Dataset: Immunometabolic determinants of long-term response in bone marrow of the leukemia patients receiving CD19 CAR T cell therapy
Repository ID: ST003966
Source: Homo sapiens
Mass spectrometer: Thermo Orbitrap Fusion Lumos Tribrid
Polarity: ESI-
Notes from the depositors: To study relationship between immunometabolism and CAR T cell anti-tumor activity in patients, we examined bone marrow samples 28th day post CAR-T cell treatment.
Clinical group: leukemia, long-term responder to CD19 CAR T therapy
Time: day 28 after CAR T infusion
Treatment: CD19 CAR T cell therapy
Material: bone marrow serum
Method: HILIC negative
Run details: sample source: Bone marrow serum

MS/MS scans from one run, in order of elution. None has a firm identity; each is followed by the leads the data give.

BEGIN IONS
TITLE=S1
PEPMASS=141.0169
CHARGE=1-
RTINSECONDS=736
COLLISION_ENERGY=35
59.013 100 C2H3O2- (C2H3NaO2 lost)
END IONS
The ion is C4H6NaO4-. Another ion of the same compound would help confirm this. Confidence 0.93.

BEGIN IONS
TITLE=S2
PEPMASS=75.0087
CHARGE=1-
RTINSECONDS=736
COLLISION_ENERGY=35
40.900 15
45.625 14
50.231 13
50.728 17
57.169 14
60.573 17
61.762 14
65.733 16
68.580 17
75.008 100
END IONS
The ion is C2H3O3-. A better scan would help confirm this. Much of the strong signal is not assigned to this ion.

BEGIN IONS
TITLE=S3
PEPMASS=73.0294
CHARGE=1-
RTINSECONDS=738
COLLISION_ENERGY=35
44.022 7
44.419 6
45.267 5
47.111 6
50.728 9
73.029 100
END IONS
The ion is C3H5O2-. A better scan would help confirm this.
